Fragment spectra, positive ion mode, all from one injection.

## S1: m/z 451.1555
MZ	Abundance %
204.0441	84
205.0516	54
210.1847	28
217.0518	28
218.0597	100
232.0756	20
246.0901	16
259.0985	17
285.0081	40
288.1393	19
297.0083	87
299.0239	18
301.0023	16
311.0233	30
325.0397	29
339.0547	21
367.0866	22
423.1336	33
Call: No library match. Formula candidates: C17H27N2O12+ 0.55. If right, neutral C17H26N2O12, [M+H]+. Assuming C17H27N2O12+: fragments: 367.0866 C13H19O12+, 339.0547 C11H15O12+, 325.0397 C10H13O12+, 311.0233 C9H11O12+, 299.0239 C8H11O12+, 297.0083 C8H9O12+, 285.0081 C7H9O12+, 232.0756 C16H10NO+, 218.0597 C15H8NO+, 210.1847 C13H24NO+. Observed at 1160 s.

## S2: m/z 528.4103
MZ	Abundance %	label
57.0696	9	C4H9+
71.0852	16	C5H11+
73.0641	5	C4H9O+
85.1008	25	C6H13+
87.0432	6	C4H7O2+
89.0594	100	C4H9O2+
107.0701	7	C4H11O3+
117.0898	6	C6H13O2+
133.0858	49	C6H13O3+
177.1122	6	C8H17O4+
Call: [M+NH4]+ of C26H54O9; probably CCCCCCCCCCOCCOCCOCCOCCOCCOCCOCCOCCO or a near isomer. Likely class: Organooxygen compounds. Observed at 1108 s.
Structure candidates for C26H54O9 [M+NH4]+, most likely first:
  CCCCCCCCCCOCCOCCOCCOCCOCCOCCOCCOCCO (0.70)
  other (0.30)

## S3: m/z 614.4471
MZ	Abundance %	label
59.0489	36	C3H7O+
60.9270	6
81.8768	6
97.0643	23	C6H9O+
115.0751	100	C6H11O2+
117.0900	16	C6H13O2+
120.9879	6
149.9241	6
167.9484	5
216.9263	5
239.8303	5
293.3380	6
363.4026	5
369.6903	6
439.6602	5
467.0582	5
491.2491	5
600.3524	5
Call: C30H64NO11+; most likely C30H60O11 as [M+NH4]+. No structure assigned. Likely class: Organooxygen compounds. This scan alone may not settle the call. Observed at 963 s.
Structure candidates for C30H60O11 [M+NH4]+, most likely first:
  CC(O)COC(C)COC(C)COC(C)COC(C)COC(C)COC(C)COC(C)COC(C)COCC1CO1 (in silico) (0.14)
  CC(CO)OCC(C)OCC(C)OCC(C)OCC(C)OCC(C)OCC(C)OCC(C)OCC(C)OCC1CO1 (in silico) (0.05)
  other (0.81)

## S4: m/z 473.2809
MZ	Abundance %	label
71.9073	7
97.8898	7
108.9364	7
111.1289	7
121.0360	8
167.1933	7
185.8480	10
263.0458	16	C13H12O4P+
289.1204	11
305.0929	60	C16H18O4P+
319.1104	8
329.8009	7
339.2967	8
357.1451	10
359.7844	7
361.1562	100	C20H26O4P+
417.2174	23	C24H34O4P+ (C4H8 lost)
427.2487	8
Call: Tentative composition C28H42O4P+. Observed at 1295 s.
Structure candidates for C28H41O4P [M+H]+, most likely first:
  CC(C)(C)c1cc2c(c(C(C)(C)C)c1)OP(=O)(O)Oc1c-2cc(C(C)(C)C)cc1C(C)(C)C (0.34)
  other (0.66)

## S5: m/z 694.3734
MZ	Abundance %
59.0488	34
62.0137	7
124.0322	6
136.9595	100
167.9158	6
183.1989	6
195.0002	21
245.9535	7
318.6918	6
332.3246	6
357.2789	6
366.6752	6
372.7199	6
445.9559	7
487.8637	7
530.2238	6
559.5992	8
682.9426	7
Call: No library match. Formula: undetermined. Small ions: 59.0488 C3H7O+. Observed at 1035 s.

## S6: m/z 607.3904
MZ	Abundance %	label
327.0777	15	C18H16O4P+
383.1404	59	C22H24O4P+
384.1434	4
439.2029	100	C26H32O4P+
440.2061	9
495.2655	72	C30H40O4P+
496.2690	8
Call: C38H56O4P+; most likely C38H55O4P as [M+H]+. No structure assigned. Likely class: Organic phosphoric acids and derivatives. Observed at 1379 s.
Structure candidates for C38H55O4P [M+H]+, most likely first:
  CC(C)(C)c1ccc(OP(=O)(Oc2ccc(C(C)(C)C)cc2C(C)(C)C)Oc2ccc(C(C)(C)C)cc2C(C)(C)C)cc1 (in silico) (0.20)
  other (0.80)

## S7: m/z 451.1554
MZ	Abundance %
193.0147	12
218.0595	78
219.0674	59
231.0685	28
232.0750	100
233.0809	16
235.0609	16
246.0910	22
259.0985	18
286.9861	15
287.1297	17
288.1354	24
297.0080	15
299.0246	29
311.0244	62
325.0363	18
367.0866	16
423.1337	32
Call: Reads as iron adduct ion (FeC17H35N2O6S+). Observed at 1115 s.

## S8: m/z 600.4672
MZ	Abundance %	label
57.0700	10	C4H9+
69.9527	5
71.0855	15	C5H11+
82.0221	5
85.1009	18	C6H13+
89.0594	100	C4H9O2+
99.1170	5	C7H15+
109.0233	5
133.0856	52	C6H13O3+
135.0419	6
138.9922	5
141.1293	5
158.1933	5
177.1125	10	C8H17O4+
240.7317	5
361.6793	5
411.4523	8
439.8840	5
Call: [M+NH4]+ of C30H62O10; a weak lead is Polidocanol, CCCCCCCCCCCCOCCOCCOCCOCCOCCOCCOCCOCCOCCO or something close to it. Likely class: Organooxygen compounds. Observed at 1182 s.
Structure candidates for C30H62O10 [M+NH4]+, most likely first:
  Polidocanol, CCCCCCCCCCCCOCCOCCOCCOCCOCCOCCOCCOCCOCCO (0.60)
  other (0.40)

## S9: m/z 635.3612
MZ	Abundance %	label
80.0199	3
154.0932	3
208.0938	3
331.1735	4
353.8578	3
389.2151	6	C19H33O8+
442.0073	3
447.5426	3
505.3372	15	C26H49O9+
563.3393	100	C26H52NaO11+ (C3H4O2 lost)
577.3538	12	C27H54NaO11+ (C2H2O2 lost)
635.3600	45	C29H56NaO13+ precursor
Call: Tentative composition C29H56NaO13+. This ion alone may not settle the call. Observed at 896 s.

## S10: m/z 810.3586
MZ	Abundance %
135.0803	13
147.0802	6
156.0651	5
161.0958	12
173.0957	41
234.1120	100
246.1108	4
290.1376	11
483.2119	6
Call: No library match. Formula: undetermined. Small ions: 156.0651 C7H10NO3+, 135.0803 C9H11O+. Observed at 1038 s.

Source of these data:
Source given for the study: environmental samples
Instrument: Q Exactive
Preparation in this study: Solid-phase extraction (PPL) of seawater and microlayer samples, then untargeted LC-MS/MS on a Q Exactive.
Study design: Marine mesocosm experiment with a phytoplankton bloom, sampling dissolved organic matter, total organic matter, sea surface microlayer and filters over about six weeks. Runs are dated daily, so the design is a time course across sample types.
This injection: material: sea surface microlayer; setting: seaspray mesocosm; extract: solid-phase extraction (PPL)
Data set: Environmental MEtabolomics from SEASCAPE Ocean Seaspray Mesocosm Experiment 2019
